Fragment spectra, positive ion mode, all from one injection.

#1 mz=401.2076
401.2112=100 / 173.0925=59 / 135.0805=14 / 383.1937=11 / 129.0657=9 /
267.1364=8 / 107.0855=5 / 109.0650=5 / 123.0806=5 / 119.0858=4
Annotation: Formula candidates: C22H29N2O5+, score 0.89; C14H35N4O5P2+, score 0.11. Top candidate: [M+H]+ of C22H28N2O5. Under C22H29N2O5+: assigned ions: 173.0925 C7H13N2O3+, 135.0805 C9H11O+, 129.0657 C5H9N2O2+, 123.0806 C8H11O+, 119.0858 C9H11+, 109.0650 C7H9O+, 107.0855 C8H11+. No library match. Retention time: 412 s.

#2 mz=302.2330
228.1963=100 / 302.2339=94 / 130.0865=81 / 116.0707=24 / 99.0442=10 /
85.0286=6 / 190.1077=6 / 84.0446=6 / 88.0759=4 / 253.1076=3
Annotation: C16H32NO4+; most likely C16H31NO4 as [M+H]+. No structure assigned. Estimated probability 0.77. Retention time: 417 s.
Assigned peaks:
  m/z 84.0446 C4H6NO+
  m/z 85.0286 C4H5O2+
  m/z 99.0442 C5H7O2+
  m/z 116.0707 C5H10NO2+
  m/z 130.0865 C6H12NO2+
  m/z 190.1077 C8H16NO4+
  m/z 228.1963 C13H26NO2+
  m/z 302.2339 C16H32NO4+ (precursor)

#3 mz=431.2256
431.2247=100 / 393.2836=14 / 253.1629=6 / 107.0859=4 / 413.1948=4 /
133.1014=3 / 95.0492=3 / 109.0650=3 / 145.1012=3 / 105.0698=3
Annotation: Small ions: 145.1012 C11H13+, 133.1014 C10H13+, 109.0650 C7H9O+, 107.0859 C8H11+, 105.0698 C8H9+, 95.0492 C6H7O+. Formula: undetermined. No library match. Retention time: 422 s.

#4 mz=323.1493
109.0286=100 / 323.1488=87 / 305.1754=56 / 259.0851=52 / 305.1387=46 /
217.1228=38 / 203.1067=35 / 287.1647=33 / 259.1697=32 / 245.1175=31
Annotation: C17H23O6+; most likely C17H22O6 as [M+H]+. No structure assigned. A better scan would help confirm this. Estimated probability 0.75. Retention time: 424 s.
Assigned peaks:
  m/z 109.0286 C6H5O2+
  m/z 203.1067 C13H15O2+
  m/z 217.1228 C14H17O2+
  m/z 245.1175 C15H17O3+
  m/z 305.1387 C17H21O5+
  m/z 323.1488 C17H23O6+ (precursor)

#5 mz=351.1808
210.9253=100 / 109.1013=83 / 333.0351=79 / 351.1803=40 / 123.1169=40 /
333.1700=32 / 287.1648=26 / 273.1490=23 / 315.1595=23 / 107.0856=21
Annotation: C19H27O6+; most likely C19H26O6 as [M+H]+. No structure assigned. Estimated probability 0.89. Retention time: 432 s.
Assigned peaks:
  m/z 107.0856 C8H11+
  m/z 109.1013 C8H13+
  m/z 123.1169 C9H15+
  m/z 273.1490 C17H21O3+
  m/z 287.1648 C18H23O3+
  m/z 315.1595 C19H23O4+
  m/z 333.1700 C19H25O5+
  m/z 351.1803 C19H27O6+ (precursor)

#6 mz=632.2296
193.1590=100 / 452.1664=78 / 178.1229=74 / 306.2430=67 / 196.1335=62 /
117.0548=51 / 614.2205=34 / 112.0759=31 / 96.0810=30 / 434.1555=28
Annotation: Precursor loses H2O to 614.2205, C6H12O6 to 452.1664. Formula candidates: C38H34NO8+, score 0.51. Under C38H34NO8+: fragment formulas: 614.2205 C38H32NO7+, 452.1664 C32H22NO2+, 434.1555 C32H20NO+, 196.1335 C11H18NO2+, 193.1590 C13H21O+, 178.1229 C11H16NO+, 117.0548 C5H9O3+, 112.0759 C6H10NO+, 96.0810 C6H10N+. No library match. Retention time: 438 s.

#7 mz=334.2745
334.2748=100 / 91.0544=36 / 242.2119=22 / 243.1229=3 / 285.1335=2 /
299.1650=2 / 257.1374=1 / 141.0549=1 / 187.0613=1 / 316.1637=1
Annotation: C21H36NO2+; most likely C21H36NO2 as [M]+. No structure assigned. A better scan would help confirm this. Estimated probability 0.88. Retention time: 462 s.
Structure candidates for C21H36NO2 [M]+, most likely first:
  C[N+](C)(CCCCCCCCCCCC(=O)O)Cc1ccccc1 (in silico): 0.20
  other: 0.80
Assigned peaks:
  m/z 91.0544 C7H7+
  m/z 242.2119 C14H28NO2+
  m/z 334.2748 C21H36NO2+ (precursor)

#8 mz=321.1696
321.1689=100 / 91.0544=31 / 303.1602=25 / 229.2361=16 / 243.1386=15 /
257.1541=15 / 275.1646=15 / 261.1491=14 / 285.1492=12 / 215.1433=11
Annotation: C18H25O5+; most likely C18H24O5 as [M+H]+. No structure assigned. Estimated probability 0.88. Retention time: 468 s.
Assigned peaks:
  m/z 91.0544 C7H7+
  m/z 215.1433 C15H19O+
  m/z 243.1386 C16H19O2+
  m/z 257.1541 C17H21O2+
  m/z 261.1491 C16H21O3+
  m/z 275.1646 C17H23O3+
  m/z 285.1492 C18H21O3+
  m/z 303.1602 C18H23O4+
  m/z 321.1689 C18H25O5+ (precursor)

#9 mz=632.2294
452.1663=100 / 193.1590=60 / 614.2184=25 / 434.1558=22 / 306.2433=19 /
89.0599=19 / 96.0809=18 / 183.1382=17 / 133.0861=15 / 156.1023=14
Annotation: Precursor loses H2O to 614.2184, C6H12O6 to 452.1663. Formula candidates: C38H34NO8+, score 0.80. Under C38H34NO8+: peaks explained: 614.2184 C38H32NO7+, 452.1663 C32H22NO2+, 434.1558 C32H20NO+, 193.1590 C13H21O+, 183.1382 C11H19O2+, 156.1023 C8H14NO2+, 96.0809 C6H10N+. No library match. Retention time: 478 s.

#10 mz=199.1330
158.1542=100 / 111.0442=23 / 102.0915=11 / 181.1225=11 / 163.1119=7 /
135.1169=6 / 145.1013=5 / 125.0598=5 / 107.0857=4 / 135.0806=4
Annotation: C11H19O3+; most likely C11H18O3 as [M+H]+. No structure assigned. Much of the strong signal is not assigned to this ion. Retention time: 486 s.

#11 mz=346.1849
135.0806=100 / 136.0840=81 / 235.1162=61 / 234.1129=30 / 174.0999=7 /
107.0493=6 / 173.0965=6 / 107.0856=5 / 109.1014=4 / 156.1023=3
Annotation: Small ions: 135.0806 C9H11O+, 107.0493 C7H7O+. Formula: undetermined. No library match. Retention time: 491 s.

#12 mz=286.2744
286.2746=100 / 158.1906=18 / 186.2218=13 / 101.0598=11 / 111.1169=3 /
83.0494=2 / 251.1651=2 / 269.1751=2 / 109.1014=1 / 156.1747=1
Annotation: C17H36NO2+; most likely C17H36NO2 as [M]+. No structure assigned. Estimated probability 0.71. Retention time: 493 s.
Structure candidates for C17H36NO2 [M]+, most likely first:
  CCCCCCCCCC[N+](C)(C)CCCCC(=O)O (in silico): 0.14
  other: 0.86
Assigned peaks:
  m/z 83.0494 C5H7O+
  m/z 101.0598 C5H9O2+
  m/z 109.1014 C8H13+
  m/z 111.1169 C8H15+
  m/z 156.1747 C10H22N+
  m/z 158.1906 C10H24N+
  m/z 186.2218 C12H28N+
  m/z 286.2746 C17H36NO2+ (precursor)

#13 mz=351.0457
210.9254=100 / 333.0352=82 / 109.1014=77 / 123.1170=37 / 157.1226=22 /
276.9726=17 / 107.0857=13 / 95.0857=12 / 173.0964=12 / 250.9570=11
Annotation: Precursor loses H2O to 333.0352. Formula candidates: C14H16BrN4O2+, score 0.78. Top candidate: [M+H]+ of C14H15BrN4O2. Under C14H16BrN4O2+: fragments: 333.0352 C14H14BrN4O+, 276.9726 C10H6BrN4O+, 250.9570 C8H4BrN4O+, 173.0964 C12H13O+, 109.1014 C8H13+, 107.0857 C8H11+, 95.0857 C7H11+. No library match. Retention time: 494 s.

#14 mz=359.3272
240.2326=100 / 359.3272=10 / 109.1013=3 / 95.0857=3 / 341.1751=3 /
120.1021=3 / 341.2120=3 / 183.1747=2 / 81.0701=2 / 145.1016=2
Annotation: Tentatively CCCCCCCCCCCC(=O)NCCC[N+](C)(C)CC(O)CO or a related isomer (C20H43N2O3, [M]+). Estimated probability 0.53. Retention time: 504 s.
Structure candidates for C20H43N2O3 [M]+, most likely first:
  CCCCCCCCCCCC(=O)NCCC[N+](C)(C)CC(O)CO: 0.53
  other: 0.47
Assigned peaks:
  m/z 240.2326 C15H30NO+
  m/z 359.3272 C20H43N2O3+ (precursor)

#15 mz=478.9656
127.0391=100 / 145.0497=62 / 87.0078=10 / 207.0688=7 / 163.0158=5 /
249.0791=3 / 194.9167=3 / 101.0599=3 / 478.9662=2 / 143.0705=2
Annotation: Small ions: 145.0497 C6H9O4+, 127.0391 C6H7O3+, 87.0078 C3H3O3+. Formula: undetermined. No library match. Retention time: 508 s.

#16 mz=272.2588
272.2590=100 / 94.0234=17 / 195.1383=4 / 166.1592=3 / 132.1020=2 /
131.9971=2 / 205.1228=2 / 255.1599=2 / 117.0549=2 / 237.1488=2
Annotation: Best ion formula, uncertain: C16H34NO2+. Retention time: 522 s.

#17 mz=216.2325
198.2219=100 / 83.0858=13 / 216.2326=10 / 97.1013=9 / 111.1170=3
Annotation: Tentatively the lipid SPB 13:0;O (C13H29NO, [M+H]+). Estimated probability 0.59. Retention time: 522 s.
Assigned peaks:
  m/z 83.0858 C6H11+
  m/z 97.1013 C7H13+
  m/z 198.2219 C13H28N+
  m/z 216.2326 C13H30NO+ (precursor)

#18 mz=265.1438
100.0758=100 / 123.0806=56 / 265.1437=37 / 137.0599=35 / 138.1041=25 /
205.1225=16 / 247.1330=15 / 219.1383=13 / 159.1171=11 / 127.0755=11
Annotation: Ion formula C15H21O4+; adduct and structure open. Estimated probability 1.00. Retention time: 523 s.
Assigned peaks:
  m/z 123.0806 C8H11O+
  m/z 127.0755 C7H11O2+
  m/z 137.0599 C8H9O2+
  m/z 159.1171 C12H15+
  m/z 205.1225 C13H17O2+
  m/z 219.1383 C14H19O2+
  m/z 247.1330 C15H19O3+
  m/z 265.1437 C15H21O4+ (precursor)

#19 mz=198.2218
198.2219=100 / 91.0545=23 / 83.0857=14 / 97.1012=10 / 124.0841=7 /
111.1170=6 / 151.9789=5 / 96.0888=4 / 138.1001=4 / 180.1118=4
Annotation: Ion formula C13H28N+; adduct and structure open. Retention time: 523 s.

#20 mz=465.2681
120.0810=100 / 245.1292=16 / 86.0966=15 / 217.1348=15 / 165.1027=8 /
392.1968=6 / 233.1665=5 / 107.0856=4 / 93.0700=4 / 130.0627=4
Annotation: Small ions: 165.1027 C9H13N2O+, 120.0810 C8H10N+, 86.0966 C5H12N+. Possible markers: 120.0810 (phenylalanine immonium), 86.0966 (leucine or isoleucine immonium). Formula: undetermined. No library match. Retention time: 523 s.

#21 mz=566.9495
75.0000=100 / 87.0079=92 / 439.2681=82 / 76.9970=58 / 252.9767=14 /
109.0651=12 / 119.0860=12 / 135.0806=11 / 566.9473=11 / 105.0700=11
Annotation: Small ions: 135.0806 C9H11O+, 119.0860 C9H11+, 109.0651 C7H9O+, 105.0700 C8H9+, 87.0079 C3H3O3+. Formula: undetermined. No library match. Retention time: 527 s.

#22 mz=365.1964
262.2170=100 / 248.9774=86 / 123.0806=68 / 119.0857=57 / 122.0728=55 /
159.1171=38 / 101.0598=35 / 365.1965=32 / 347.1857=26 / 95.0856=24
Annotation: C20H29O6+; most likely C20H28O6 as [M+H]+. No structure assigned. Estimated probability 0.85. Retention time: 528 s.
Assigned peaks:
  m/z 95.0856 C7H11+
  m/z 101.0598 C5H9O2+
  m/z 119.0857 C9H11+
  m/z 122.0728 C8H10O+•
  m/z 123.0806 C8H11O+
  m/z 159.1171 C12H15+
  m/z 347.1857 C20H27O5+
  m/z 365.1965 C20H29O6+ (precursor)

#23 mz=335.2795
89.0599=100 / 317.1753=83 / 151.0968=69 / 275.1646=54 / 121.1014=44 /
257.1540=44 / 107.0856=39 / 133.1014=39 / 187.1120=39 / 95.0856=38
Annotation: C18H39O5+; most likely C18H38O5 as [M+H]+. No structure assigned. Estimated probability 0.96. Retention time: 528 s.
Structure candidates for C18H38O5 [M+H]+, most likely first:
  12-[2-[2-(2-hydroxyethoxy)ethoxy]ethoxy]dodecan-1-ol, OCCCCCCCCCCCCOCCOCCOCCO: 0.10
  1-[2-[2-(2-hydroxyethoxy)ethoxy]ethoxy]dodecan-2-ol, CCCCCCCCCCC(O)COCCOCCOCCO: 0.08
  other: 0.82
Assigned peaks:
  m/z 95.0856 C7H11+
  m/z 107.0856 C8H11+
  m/z 121.1014 C9H13+
  m/z 133.1014 C10H13+
  m/z 151.0968 C6H15O4+

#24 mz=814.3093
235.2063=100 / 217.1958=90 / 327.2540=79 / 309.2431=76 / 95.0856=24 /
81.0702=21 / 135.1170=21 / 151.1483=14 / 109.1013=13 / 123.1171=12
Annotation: Small ions: 151.1483 C11H19+, 135.1170 C10H15+, 123.1171 C9H15+, 109.1013 C8H13+, 95.0856 C7H11+, 81.0702 C6H9+. Formula: undetermined. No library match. Retention time: 532 s.

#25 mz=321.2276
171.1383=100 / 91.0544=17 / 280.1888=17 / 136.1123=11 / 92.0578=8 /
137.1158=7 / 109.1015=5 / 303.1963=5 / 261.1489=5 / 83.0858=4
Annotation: C16H33O6+; most likely C16H32O6 as [M+H]+. No structure assigned. A better scan would help confirm this. Estimated probability 0.93. Retention time: 547 s.
Structure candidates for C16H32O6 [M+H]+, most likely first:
  2-[2-[2-(2-hydroxyethoxy)ethoxy]ethoxy]ethyl octanoate, CCCCCCCC(=O)OCCOCCOCCOCCO: 0.15
  other: 0.85
Assigned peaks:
  m/z 83.0858 C6H11+
  m/z 91.0544 C7H7+
  m/z 109.1015 C8H13+
  m/z 171.1383 C10H19O2+

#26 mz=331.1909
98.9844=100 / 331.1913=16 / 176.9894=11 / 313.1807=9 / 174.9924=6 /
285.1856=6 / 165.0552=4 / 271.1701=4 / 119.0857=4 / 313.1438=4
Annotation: Ion formula C20H27O4+; adduct and structure open. Much of the strong signal is not assigned to this ion. Retention time: 557 s.

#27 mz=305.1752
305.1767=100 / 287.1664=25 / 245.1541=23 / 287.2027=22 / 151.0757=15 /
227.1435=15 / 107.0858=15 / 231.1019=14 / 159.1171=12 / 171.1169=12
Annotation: Ion formula C18H25O4+; adduct and structure open. Estimated probability 1.00. Retention time: 566 s.
Assigned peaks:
  m/z 107.0858 C8H11+
  m/z 151.0757 C9H11O2+
  m/z 159.1171 C12H15+
  m/z 171.1169 C13H15+
  m/z 227.1435 C16H19O+
  m/z 231.1019 C14H15O3+
  m/z 245.1541 C16H21O2+
  m/z 305.1767 C18H25O4+ (precursor)

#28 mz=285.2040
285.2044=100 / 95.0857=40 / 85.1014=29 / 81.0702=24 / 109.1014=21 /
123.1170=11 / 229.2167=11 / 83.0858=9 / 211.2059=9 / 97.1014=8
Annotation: [M+Na]+ of C14H30O4; best candidate, uncertain: 2-[2-(2-octoxyethoxy)ethoxy]ethanol, CCCCCCCCOCCOCCOCCO. Likely class: Organooxygen compounds. This ion alone may not settle the call. Estimated probability 0.65. Retention time: 573 s.
Assigned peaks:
  m/z 81.0702 C6H9+
  m/z 83.0858 C6H11+
  m/z 85.1014 C6H13+
  m/z 95.0857 C7H11+
  m/z 97.1014 C7H13+
  m/z 109.1014 C8H13+
  m/z 123.1170 C9H15+
  m/z 211.2059 C14H27O+
  m/z 285.2044 C14H30NaO4+ (precursor)

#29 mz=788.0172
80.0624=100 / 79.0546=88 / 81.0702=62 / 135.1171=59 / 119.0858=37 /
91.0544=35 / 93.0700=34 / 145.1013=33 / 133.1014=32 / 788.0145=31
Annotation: Small ions: 145.1013 C11H13+, 135.1171 C10H15+, 133.1014 C10H13+, 119.0858 C9H11+, 93.0700 C7H9+, 91.0544 C7H7+, 81.0702 C6H9+, 79.0546 C6H7+. Possible markers: 91.0544 (benzyl or tropylium). Formula: undetermined. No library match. Retention time: 578 s.

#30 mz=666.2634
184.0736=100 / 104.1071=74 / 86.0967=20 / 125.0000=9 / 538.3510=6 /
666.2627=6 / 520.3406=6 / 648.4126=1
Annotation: Small ions: 104.1071 C5H14NO+, 86.0967 C5H12N+. Possible markers: 104.1071 (choline). Formula: undetermined. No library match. Retention time: 584 s.

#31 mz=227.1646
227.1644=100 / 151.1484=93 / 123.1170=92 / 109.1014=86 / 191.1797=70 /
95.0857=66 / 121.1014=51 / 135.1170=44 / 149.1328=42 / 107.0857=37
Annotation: C13H23O3+; most likely C13H22O3 as [M+H]+. No structure assigned. Estimated probability 0.82. Retention time: 590 s.
Assigned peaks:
  m/z 95.0857 C7H11+
  m/z 107.0857 C8H11+
  m/z 109.1014 C8H13+
  m/z 121.1014 C9H13+
  m/z 123.1170 C9H15+
  m/z 135.1170 C10H15+
  m/z 149.1328 C11H17+
  m/z 151.1484 C11H19+
  m/z 227.1644 C13H23O3+ (precursor)

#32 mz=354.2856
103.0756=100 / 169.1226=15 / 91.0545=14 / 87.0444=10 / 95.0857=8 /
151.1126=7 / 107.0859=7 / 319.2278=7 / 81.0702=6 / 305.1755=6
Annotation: C17H40NO6+; most likely C17H36O6 as [M+NH4]+. No structure assigned. A better scan would help confirm this. Estimated probability 0.83. Retention time: 592 s.
Structure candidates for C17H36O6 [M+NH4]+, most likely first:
  CCCCOCCOCCOCOCCOCCOCCCC: 0.39
  CC(C)COCCOCCOCOCCOCCOCC(C)C: 0.10
  other: 0.51
Assigned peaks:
  m/z 81.0702 C6H9+
  m/z 87.0444 C4H7O2+
  m/z 91.0545 C7H7+
  m/z 95.0857 C7H11+
  m/z 103.0756 C5H11O2+
  m/z 107.0859 C8H11+
  m/z 151.1126 C10H15O+
  m/z 169.1226 C10H17O2+

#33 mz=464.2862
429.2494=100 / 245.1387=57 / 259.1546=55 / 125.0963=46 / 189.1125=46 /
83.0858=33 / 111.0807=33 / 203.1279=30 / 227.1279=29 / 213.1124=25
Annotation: Best ion formula, uncertain: C22H42NO9+. Retention time: 593 s.
Assigned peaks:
  m/z 83.0858 C6H11+
  m/z 111.0807 C7H11O+
  m/z 125.0963 C8H13O+
  m/z 189.1125 C9H17O4+
  m/z 203.1279 C10H19O4+
  m/z 213.1124 C11H17O4+
  m/z 227.1279 C12H19O4+
  m/z 245.1387 C12H21O5+
  m/z 259.1546 C13H23O5+
  m/z 429.2494 C22H37O8+

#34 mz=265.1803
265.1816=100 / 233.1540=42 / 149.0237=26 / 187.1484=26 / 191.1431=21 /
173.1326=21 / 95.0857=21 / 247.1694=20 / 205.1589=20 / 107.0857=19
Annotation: C16H25O3+; most likely C16H24O3 as [M+H]+. No structure assigned. Estimated probability 0.86. Retention time: 595 s.
Assigned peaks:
  m/z 95.0857 C7H11+
  m/z 107.0857 C8H11+
  m/z 173.1326 C13H17+
  m/z 187.1484 C14H19+
  m/z 191.1431 C13H19O+
  m/z 205.1589 C14H21O+
  m/z 233.1540 C15H21O2+
  m/z 247.1694 C16H23O2+
  m/z 265.1816 C16H25O3+ (precursor)

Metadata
Source given for the study: environmental samples
MS platform: Q Exactive
Preparation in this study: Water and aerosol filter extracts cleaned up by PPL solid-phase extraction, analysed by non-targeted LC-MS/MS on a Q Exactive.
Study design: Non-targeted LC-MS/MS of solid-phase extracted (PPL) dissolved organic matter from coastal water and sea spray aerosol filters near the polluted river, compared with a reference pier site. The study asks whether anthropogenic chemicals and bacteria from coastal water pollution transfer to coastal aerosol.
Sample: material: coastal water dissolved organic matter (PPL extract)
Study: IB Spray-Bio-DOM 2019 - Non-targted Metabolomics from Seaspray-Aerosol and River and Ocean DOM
